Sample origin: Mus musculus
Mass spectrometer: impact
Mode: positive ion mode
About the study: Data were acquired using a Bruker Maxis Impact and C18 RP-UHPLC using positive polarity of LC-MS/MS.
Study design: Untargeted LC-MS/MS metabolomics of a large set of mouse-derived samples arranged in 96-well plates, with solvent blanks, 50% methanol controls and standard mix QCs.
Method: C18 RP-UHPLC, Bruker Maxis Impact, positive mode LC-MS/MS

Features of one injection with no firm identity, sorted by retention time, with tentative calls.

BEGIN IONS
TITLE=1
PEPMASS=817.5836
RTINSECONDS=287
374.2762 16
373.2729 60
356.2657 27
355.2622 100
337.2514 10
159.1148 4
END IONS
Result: Composition C48H81O10+; not identified further.

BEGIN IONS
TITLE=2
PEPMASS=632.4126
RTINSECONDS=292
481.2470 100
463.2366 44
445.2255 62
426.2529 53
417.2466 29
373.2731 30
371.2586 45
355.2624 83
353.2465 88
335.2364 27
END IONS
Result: Unassigned.

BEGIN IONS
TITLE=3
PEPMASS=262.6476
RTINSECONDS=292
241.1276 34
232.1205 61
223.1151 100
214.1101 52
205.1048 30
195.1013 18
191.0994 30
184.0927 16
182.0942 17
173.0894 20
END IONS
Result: Unknown.

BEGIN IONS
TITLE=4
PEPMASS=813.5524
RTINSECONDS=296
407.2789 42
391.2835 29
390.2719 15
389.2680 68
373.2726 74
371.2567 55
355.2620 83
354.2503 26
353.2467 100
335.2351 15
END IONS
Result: Ion formula probably C48H77O10+.

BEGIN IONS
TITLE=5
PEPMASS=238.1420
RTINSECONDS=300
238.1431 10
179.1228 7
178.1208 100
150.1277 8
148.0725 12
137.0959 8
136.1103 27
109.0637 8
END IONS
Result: C13H20NO3+; most likely C13H19NO3 as [M+H]+. No structure assigned.
Peak formulas, by exact mass: 238.1431 C13H20NO3+ (precursor); 178.1208 C11H16NO+ (loss of C2H4O2); 136.1103 C9H14N+ (loss of C4H6O3); 109.0637 C7H9O+ (loss of C6H11NO2)

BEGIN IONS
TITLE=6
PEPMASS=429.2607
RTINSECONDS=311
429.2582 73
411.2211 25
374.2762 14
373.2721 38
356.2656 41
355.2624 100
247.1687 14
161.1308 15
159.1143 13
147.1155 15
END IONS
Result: Ion formula probably C24H38NaO5+. A better scan would help confirm this.
Peak formulas, by exact mass: 429.2582 C24H38NaO5+ (precursor); 161.1308 C12H17+; 159.1143 C12H15+; 147.1155 C11H15+

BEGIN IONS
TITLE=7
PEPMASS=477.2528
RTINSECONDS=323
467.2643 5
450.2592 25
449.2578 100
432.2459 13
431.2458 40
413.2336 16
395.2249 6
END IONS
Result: Losses from the precursor: CH2O2 to 431.2458, CH2O2 + H2O to 413.2336.

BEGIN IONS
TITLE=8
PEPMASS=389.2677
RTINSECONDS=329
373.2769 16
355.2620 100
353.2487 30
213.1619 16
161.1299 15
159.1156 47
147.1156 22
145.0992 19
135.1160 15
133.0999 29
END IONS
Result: Composition C24H37O4+; not identified further. Likely class: Steroids and steroid derivatives.
Peak formulas, by exact mass: 213.1619 C16H21+ (loss of C8H16O4); 161.1299 C12H17+; 159.1156 C12H15+; 147.1156 C11H15+; 145.0992 C11H13+; 135.1160 C10H15+; 133.0999 C10H13+
